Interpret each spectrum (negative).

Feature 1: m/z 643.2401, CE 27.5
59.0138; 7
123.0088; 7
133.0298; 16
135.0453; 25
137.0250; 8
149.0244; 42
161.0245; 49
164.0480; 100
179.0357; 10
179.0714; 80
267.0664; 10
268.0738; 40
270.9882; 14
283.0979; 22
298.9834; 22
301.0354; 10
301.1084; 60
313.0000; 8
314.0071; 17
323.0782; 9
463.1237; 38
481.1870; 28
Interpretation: Tentative composition C33H39O13-.
Peak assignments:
59.0138 C2H3O2-
133.0298 C8H5O2-
135.0453 C8H7O2-
137.0250 C7H5O3-
149.0244 C8H5O3-
161.0245 C9H5O3-
164.0480 C9H8O3-•
179.0357 C9H7O4-
179.0714 C10H11O3-
267.0664 C16H11O4-
268.0738 C16H12O4-•
283.0979 C17H15O4-
301.0354 C15H9O7-
301.1084 C17H17O5-
323.0782 C15H15O8-
463.1237 C22H23O11-
481.1870 C27H29O8-

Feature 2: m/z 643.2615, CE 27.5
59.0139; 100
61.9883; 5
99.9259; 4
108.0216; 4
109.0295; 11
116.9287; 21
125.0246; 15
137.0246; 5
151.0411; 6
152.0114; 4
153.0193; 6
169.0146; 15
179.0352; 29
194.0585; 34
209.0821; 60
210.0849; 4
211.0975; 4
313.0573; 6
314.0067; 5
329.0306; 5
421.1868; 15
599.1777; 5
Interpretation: Ion C30H43O15-, likely [M+CH3COO]- of C28H40O13; structure open.
Peak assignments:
59.0139 C2H3O2-
109.0295 C6H5O2-
125.0246 C6H5O3-
137.0246 C7H5O3-
151.0411 C8H7O3-
153.0193 C7H5O4-
169.0146 C7H5O5-
179.0352 C9H7O4-
194.0585 C10H10O4-•
209.0821 C11H13O4-
211.0975 C11H15O4-
313.0573 C13H13O9-
329.0306 C16H9O8-
421.1868 C22H29O8-

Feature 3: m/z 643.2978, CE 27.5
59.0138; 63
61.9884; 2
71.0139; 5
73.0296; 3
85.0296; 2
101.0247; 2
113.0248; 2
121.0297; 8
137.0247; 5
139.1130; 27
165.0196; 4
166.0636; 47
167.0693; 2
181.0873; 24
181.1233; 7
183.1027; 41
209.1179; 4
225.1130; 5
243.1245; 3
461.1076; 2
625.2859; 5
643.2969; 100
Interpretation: Tentative composition C31H47O14-.
Peak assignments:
59.0138 C2H3O2-
71.0139 C3H3O2-
73.0296 C3H5O2-
121.0297 C7H5O2-
137.0247 C7H5O3-
139.1130 C9H15O-
165.0196 C8H5O4-
166.0636 C9H10O3-•
181.0873 C10H13O3-
181.1233 C11H17O2-
183.1027 C10H15O3-
209.1179 C12H17O3-
225.1130 C12H17O4-
243.1245 C12H19O5-
625.2859 C31H45O13- (H2O lost)
643.2969 C31H47O14- (precursor)

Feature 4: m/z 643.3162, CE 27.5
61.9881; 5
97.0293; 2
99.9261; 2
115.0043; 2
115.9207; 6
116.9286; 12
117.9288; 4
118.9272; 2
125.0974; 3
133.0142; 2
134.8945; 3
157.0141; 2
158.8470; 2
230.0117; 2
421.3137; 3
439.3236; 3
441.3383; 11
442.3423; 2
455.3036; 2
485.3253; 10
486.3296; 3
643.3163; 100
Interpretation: Low-mass fragments fit 125.0974 C8H13O-, 115.0043 C4H3O4-, 97.0293 C5H5O2-. No formula scored well. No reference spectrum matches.

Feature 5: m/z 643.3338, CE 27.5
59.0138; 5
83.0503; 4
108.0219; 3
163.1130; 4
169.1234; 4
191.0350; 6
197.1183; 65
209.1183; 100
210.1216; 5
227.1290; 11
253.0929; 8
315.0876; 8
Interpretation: Ion C32H51O13-, likely [M-H]- of C32H52O13; structure open.
Peak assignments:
59.0138 C2H3O2-
83.0503 C5H7O-
191.0350 C10H7O4-
197.1183 C11H17O3-
209.1183 C12H17O3-
227.1290 C12H19O4-
253.0929 C9H17O8-
315.0876 C17H15O6-

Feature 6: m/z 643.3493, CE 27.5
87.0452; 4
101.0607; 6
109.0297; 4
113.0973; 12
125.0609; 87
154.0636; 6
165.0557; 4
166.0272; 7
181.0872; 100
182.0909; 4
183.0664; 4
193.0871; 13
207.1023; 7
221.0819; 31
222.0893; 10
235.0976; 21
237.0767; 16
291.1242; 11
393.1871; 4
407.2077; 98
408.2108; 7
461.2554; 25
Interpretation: Tentative composition C36H51O10-.
Peak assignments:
87.0452 C4H7O2-
101.0607 C5H9O2-
109.0297 C6H5O2-
113.0973 C7H13O-
125.0609 C7H9O2-
165.0557 C9H9O3-
181.0872 C10H13O3-
193.0871 C11H13O3-
207.1023 C12H15O3-
221.0819 C12H13O4-
235.0976 C13H15O4-
237.0767 C12H13O5-
291.1242 C16H19O5-
407.2077 C22H31O7-
461.2554 C26H37O7-

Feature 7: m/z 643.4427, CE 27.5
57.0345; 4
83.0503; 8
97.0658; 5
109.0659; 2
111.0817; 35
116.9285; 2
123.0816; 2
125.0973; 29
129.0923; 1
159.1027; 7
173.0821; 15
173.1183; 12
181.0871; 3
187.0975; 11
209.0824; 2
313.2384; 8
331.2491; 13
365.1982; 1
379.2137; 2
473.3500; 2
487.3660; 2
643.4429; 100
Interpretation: Tentative composition C35H63O10-.
Peak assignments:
57.0345 C3H5O-
83.0503 C5H7O-
97.0658 C6H9O-
109.0659 C7H9O-
111.0817 C7H11O-
123.0816 C8H11O-
125.0973 C8H13O-
129.0923 C7H13O2-
159.1027 C8H15O3-
173.0821 C8H13O4-
173.1183 C9H17O3-
181.0871 C10H13O3-
187.0975 C9H15O4-
209.0824 C11H13O4-
313.2384 C18H33O4-
331.2491 C18H35O5-
473.3500 C26H49O7-
487.3660 C27H51O7-
643.4429 C35H63O10- (precursor)

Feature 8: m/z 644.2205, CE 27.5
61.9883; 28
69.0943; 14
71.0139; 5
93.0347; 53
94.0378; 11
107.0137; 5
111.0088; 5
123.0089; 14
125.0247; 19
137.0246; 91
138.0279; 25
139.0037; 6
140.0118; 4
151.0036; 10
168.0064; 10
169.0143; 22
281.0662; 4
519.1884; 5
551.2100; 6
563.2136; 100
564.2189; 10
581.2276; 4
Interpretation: Low-mass fragments fit 125.0247 C6H5O3-, 111.0088 C5H3O3-, 93.0347 C6H5O-, 71.0139 C3H3O2-. No formula scored well. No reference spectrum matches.

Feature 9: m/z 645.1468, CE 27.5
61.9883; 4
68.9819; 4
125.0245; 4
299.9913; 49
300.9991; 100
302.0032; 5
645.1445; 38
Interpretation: Tentative composition C30H29O16-.
Peak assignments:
125.0245 C6H5O3-
645.1445 C30H29O16- (precursor)

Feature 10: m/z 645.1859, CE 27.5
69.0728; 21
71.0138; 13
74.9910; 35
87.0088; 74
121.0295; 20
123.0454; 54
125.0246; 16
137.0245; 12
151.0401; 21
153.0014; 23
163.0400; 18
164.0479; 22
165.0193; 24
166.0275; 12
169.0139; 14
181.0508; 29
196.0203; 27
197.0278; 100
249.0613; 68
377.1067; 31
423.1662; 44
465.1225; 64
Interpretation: Losses from the precursor: C6H12O6 to 465.1225. Low-mass fragments fit 125.0246 C6H5O3-, 123.0454 C7H7O2-, 87.0088 C3H3O3-, 71.0138 C3H3O2-. No formula scored well. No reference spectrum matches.

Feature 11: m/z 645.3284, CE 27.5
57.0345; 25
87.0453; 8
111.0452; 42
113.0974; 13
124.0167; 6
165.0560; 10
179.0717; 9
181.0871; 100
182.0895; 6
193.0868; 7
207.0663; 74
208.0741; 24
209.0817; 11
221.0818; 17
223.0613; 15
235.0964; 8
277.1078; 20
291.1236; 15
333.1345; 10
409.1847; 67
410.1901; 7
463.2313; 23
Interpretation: Low-mass fragments fit 113.0974 C7H13O-, 111.0452 C6H7O2-, 87.0453 C4H7O2-, 57.0345 C3H5O-. No formula scored well. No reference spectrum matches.

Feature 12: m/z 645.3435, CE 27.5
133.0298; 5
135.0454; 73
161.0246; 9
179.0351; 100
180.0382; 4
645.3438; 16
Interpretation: Ion C39H49O8-, likely [M-H]- of C39H50O8; structure open.
Peak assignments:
133.0298 C8H5O2-
135.0454 C8H7O2-
161.0246 C9H5O3-
179.0351 C9H7O4-
645.3438 C39H49O8- (precursor)

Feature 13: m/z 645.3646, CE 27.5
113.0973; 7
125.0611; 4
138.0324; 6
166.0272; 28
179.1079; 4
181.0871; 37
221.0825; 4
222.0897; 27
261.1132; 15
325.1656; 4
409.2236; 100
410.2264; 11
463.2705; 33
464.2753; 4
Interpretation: Candidate ion formulas, none certain: C36H53O10- (score 0.87, explains 92%). If right, neutral C36H54O10, [M-H]-. Under C36H53O10-: assigned ions: 463.2705 C26H39O7-, 409.2236 C22H33O7-, 261.1132 C15H17O4-, 221.0825 C12H13O4-, 181.0871 C10H13O3-, 113.0973 C7H13O-. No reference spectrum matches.

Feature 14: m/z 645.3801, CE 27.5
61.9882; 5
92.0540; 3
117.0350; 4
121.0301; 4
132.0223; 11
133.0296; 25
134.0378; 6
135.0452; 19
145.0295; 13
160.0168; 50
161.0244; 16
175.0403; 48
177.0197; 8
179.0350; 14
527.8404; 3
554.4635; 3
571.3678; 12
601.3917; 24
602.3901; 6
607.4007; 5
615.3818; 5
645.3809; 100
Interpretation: Ion C40H53O7-, likely [M-H]- of C40H54O7; structure open. Likely class: Prenol lipids.
Peak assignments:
117.0350 C8H5O-
121.0301 C7H5O2-
133.0296 C8H5O2-
134.0378 C8H6O2-•
135.0452 C8H7O2-
145.0295 C9H5O2-
161.0244 C9H5O3-
175.0403 C10H7O3-
177.0197 C9H5O4-
179.0350 C9H7O4-
601.3917 C39H53O5- (CO2 lost)
645.3809 C40H53O7- (precursor)

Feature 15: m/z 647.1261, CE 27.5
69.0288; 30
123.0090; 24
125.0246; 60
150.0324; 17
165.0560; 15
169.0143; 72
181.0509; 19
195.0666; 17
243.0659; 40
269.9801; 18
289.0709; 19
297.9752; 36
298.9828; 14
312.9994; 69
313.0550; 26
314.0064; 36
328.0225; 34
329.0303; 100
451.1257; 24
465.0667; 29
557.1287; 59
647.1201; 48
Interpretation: Tentative composition C29H27O17-.
Peak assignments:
125.0246 C6H5O3-
150.0324 C8H6O3-•
165.0560 C9H9O3-
169.0143 C7H5O5-
181.0509 C9H9O4-
195.0666 C10H11O4-
243.0659 C14H11O4-
329.0303 C16H9O8-
451.1257 C21H23O11-
465.0667 C20H17O13-
647.1201 C29H27O17- (precursor)

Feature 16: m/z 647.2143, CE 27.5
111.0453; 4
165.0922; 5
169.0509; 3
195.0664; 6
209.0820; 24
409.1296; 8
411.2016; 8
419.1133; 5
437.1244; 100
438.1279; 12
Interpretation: Candidate ion formulas, none certain: C27H39N2O14S- (score 0.12, explains 95%). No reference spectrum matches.

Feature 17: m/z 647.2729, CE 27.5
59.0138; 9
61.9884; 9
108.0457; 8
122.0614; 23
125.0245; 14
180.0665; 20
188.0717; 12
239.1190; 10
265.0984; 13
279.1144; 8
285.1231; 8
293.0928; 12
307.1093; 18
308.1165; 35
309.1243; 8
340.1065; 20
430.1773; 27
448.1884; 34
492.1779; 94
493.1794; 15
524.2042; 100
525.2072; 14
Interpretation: Low-mass fragments fit 125.0245 C6H5O3-, 122.0614 C7H8NO-, 108.0457 C6H6NO-, 59.0138 C2H3O2-. Candidate ion formulas, none certain: C34H39N4O9- (score 0.16, explains 92%). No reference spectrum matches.

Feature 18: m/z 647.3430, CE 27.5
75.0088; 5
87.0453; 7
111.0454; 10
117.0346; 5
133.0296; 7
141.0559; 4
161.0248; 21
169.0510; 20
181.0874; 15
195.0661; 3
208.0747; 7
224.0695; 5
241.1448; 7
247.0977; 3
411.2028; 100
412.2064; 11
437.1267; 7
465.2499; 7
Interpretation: Ion C35H51O11-, likely [M-H]- of C35H52O11; structure open.
Peak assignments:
75.0088 C2H3O3-
87.0453 C4H7O2-
111.0454 C6H7O2-
117.0346 C8H5O-
133.0296 C8H5O2-
161.0248 C9H5O3-
169.0510 C8H9O4-
181.0874 C10H13O3-
241.1448 C13H21O4-
411.2028 C21H31O8-
465.2499 C25H37O8-

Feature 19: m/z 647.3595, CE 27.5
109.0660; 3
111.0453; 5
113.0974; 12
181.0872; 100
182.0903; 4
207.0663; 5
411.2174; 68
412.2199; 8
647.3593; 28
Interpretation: Tentative composition C39H51O8-.
Peak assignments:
111.0453 C6H7O2-
113.0974 C7H13O-
181.0872 C10H13O3-
207.0663 C11H11O4-
411.2174 C25H31O5-
647.3593 C39H51O8- (precursor)

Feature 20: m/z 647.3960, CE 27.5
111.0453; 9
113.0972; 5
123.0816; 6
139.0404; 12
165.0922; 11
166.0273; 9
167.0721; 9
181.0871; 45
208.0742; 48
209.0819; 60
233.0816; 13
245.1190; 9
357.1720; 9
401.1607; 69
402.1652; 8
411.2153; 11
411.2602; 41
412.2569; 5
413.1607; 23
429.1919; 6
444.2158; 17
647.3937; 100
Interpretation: Low-mass fragments fit 167.0721 C9H11O3-, 139.0404 C7H7O3-, 123.0816 C8H11O-, 113.0972 C7H13O-, 111.0453 C6H7O2-. No formula scored well. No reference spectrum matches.

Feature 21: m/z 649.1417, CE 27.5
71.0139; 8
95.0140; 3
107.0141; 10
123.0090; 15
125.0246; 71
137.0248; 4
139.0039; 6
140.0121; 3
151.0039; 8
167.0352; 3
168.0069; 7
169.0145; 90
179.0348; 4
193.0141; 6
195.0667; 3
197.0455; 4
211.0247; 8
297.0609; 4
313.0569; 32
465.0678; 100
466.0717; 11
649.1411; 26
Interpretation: Tentatively COc1cc(OC2OC(COC(=O)c3cc(O)c(O)c(O)c3)C(O)C(O)C2OC(=O)c2cc(O)c(O)c(O)c2)cc(OC)c1OC or a related isomer (C29H30O17, [M-H]-). Likely class: Organooxygen compounds.
Candidates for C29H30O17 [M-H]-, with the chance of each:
COc1cc(OC2OC(COC(=O)c3cc(O)c(O)c(O)c3)C(O)C(O)C2OC(=O)c2cc(O)c(O)c(O)c2)cc(OC)c1OC (0.31)
none of these (0.69)
Peak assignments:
71.0139 C3H3O2-
125.0246 C6H5O3-
137.0248 C7H5O3-
169.0145 C7H5O5-
179.0348 C9H7O4-
193.0141 C9H5O5-
197.0455 C9H9O5-
211.0247 C9H7O6-
297.0609 C13H13O8-
313.0569 C13H13O9-
465.0678 C20H17O13-
649.1411 C29H29O17- (precursor)

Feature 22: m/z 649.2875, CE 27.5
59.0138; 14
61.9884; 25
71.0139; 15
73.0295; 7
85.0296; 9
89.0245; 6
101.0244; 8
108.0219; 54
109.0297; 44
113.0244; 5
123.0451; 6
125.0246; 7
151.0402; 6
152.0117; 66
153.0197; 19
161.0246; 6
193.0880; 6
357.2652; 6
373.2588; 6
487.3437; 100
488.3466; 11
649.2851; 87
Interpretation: Low-mass fragments fit 125.0246 C6H5O3-, 123.0451 C7H7O2-, 113.0244 C5H5O3-, 109.0297 C6H5O2-, 101.0244 C4H5O3-, 89.0245 C3H5O3-, 85.0296 C4H5O2-, 73.0295 C3H5O2-, 71.0139 C3H3O2-, 59.0138 C2H3O2-. No formula scored well. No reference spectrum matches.

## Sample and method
Species named by the depositors: Callistemon rigidus
Mass spectrometer: Q Exactive
Project: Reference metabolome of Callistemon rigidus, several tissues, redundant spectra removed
